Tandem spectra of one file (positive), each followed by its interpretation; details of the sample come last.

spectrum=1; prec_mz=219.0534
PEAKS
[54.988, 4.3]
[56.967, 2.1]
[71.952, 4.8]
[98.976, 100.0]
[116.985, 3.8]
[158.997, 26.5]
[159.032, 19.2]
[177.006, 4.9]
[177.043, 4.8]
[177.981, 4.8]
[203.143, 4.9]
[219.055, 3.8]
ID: Reads as metal adduct ion. Estimated probability 0.60. RT 9 s.

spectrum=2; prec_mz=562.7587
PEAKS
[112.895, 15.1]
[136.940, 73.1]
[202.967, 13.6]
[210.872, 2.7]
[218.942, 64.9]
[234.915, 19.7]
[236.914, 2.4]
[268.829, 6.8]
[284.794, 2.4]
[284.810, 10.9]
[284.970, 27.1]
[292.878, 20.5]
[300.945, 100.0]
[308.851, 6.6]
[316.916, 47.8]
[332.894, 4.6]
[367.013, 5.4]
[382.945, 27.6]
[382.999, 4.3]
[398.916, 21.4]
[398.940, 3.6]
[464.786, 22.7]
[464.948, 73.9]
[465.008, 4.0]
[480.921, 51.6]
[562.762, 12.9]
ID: Reads as inorganic or metal-containing ion. Estimated probability 0.80. RT 25 s.

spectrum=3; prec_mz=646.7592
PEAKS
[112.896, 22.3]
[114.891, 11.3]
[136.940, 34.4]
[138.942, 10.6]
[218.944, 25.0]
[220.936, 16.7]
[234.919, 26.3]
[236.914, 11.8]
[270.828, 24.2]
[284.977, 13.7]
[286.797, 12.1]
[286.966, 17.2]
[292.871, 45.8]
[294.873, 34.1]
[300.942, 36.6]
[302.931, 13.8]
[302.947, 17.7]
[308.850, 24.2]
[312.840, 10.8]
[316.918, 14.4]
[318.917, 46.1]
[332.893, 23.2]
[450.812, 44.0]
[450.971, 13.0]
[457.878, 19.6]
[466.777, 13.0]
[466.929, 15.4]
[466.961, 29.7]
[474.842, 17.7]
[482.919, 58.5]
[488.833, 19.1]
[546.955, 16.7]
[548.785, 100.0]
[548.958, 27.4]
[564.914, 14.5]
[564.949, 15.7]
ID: Reads as inorganic or metal-containing ion. Estimated probability 0.80. RT 26 s.

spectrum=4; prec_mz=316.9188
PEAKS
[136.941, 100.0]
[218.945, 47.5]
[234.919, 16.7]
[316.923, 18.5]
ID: Probably not a sample metabolite as such: salt cluster ion, C4H9O8PNaK2+. Estimated probability 0.97. RT 28 s.

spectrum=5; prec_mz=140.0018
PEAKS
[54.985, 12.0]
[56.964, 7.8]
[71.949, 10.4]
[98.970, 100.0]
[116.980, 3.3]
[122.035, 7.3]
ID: Reads as inorganic or metal-containing ion. Estimated probability 0.80. RT 12 s.

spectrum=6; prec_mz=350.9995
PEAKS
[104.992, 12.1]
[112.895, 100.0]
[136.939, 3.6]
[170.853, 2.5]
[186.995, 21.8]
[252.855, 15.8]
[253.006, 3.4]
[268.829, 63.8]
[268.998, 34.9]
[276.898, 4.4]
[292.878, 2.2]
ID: Reads as inorganic or metal-containing ion. Estimated probability 0.80. RT 25 s.

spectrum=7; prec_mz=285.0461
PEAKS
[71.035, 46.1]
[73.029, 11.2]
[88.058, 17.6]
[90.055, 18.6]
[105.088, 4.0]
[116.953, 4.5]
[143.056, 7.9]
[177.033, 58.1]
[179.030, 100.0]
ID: Small ions: 73.029 C3H5O2+. RT 20 s.

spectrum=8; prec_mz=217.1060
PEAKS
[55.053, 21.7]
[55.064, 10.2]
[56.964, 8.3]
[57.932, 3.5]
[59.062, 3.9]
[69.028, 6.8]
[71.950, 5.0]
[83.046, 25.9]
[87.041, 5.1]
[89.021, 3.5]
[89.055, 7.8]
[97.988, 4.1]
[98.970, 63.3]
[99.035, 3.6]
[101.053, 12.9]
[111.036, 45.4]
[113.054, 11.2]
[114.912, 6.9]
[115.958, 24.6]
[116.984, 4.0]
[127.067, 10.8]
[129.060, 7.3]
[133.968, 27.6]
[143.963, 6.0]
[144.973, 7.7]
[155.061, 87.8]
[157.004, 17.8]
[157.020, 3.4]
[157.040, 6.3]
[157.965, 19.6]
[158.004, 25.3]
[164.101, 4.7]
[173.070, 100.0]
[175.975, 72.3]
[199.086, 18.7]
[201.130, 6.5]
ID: Composition C10H17O5+; not identified further. A better scan would help confirm this. RT 8 s.

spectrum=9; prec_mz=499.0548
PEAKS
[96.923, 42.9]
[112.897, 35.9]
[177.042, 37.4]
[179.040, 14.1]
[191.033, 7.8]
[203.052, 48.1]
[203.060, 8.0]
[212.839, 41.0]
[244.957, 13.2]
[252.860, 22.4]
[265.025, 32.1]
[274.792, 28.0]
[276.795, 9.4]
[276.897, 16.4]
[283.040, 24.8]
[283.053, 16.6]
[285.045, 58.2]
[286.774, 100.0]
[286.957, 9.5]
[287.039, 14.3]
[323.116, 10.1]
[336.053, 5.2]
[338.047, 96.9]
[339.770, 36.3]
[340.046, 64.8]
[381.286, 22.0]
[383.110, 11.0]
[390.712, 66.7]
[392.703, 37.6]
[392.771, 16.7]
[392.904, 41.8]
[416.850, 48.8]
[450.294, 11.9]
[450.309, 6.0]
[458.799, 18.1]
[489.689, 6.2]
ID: Reads as inorganic or metal-containing ion. A better scan would help confirm this. Estimated probability 0.69. RT 22 s.

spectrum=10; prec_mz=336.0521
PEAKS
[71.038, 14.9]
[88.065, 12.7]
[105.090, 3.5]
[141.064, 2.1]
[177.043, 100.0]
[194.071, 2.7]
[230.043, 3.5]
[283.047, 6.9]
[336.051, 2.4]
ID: Reads as metal adduct ion. Estimated probability 0.55. RT 20 s.

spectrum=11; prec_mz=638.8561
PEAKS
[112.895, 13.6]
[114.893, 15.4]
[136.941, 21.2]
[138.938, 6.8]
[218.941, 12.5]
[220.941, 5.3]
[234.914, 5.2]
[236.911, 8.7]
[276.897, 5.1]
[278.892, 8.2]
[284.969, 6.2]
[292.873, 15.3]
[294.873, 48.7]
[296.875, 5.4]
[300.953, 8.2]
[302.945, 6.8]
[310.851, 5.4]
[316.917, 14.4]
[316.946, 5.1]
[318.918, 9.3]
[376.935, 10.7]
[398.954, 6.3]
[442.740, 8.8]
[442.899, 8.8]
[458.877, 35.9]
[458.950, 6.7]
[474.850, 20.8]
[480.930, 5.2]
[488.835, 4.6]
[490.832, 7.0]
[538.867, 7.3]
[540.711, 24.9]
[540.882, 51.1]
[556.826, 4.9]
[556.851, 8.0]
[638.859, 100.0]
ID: Reads as inorganic or metal-containing ion. Estimated probability 0.80. RT 26 s.

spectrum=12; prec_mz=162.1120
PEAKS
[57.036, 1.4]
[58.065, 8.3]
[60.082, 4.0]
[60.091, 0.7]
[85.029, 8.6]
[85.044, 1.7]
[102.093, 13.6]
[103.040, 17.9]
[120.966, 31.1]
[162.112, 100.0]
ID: Composition C7H16NO3+; not identified further. RT 23 s.

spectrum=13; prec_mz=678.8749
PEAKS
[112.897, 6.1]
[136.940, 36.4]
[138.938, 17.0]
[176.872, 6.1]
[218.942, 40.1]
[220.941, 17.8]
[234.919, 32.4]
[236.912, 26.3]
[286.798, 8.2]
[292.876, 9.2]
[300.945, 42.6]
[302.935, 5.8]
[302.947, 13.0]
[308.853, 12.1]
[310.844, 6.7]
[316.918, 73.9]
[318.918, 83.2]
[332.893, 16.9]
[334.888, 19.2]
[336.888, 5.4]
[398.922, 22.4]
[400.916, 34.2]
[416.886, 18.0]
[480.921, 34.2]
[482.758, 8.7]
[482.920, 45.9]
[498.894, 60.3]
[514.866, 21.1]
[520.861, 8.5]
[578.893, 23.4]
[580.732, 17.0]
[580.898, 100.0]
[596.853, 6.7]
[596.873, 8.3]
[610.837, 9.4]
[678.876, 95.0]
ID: Reads as inorganic or metal-containing ion. Estimated probability 0.80. RT 26 s.

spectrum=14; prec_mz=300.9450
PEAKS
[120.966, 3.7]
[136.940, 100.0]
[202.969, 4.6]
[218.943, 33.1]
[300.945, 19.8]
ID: Reads as inorganic or metal-containing ion. Estimated probability 0.80. RT 24 s.

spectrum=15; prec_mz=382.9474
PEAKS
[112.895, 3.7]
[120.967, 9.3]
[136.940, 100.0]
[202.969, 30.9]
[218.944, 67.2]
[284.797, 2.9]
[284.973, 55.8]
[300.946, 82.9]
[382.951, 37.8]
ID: Reads as inorganic or metal-containing ion. Estimated probability 0.80. RT 28 s.

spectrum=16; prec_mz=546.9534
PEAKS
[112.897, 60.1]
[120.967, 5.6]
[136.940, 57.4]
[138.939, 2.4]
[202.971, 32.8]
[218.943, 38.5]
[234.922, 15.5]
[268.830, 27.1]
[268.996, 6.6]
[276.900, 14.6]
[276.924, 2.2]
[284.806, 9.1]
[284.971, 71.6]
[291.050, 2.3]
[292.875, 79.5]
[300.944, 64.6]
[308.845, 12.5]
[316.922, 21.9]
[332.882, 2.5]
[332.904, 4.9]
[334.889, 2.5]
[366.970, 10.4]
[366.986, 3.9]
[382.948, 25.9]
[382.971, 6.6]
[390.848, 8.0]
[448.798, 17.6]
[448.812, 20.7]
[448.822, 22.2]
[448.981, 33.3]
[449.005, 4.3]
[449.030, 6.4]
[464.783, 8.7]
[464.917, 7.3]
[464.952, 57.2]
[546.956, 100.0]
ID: Reads as inorganic or metal-containing ion. Estimated probability 0.80. RT 25 s.

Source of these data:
Organism or sample type: Homo sapiens
Clinical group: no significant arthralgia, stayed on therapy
Method: positive mode
Time: 3 months
Material: serum
Treatment: aromatase inhibitor therapy
Dataset: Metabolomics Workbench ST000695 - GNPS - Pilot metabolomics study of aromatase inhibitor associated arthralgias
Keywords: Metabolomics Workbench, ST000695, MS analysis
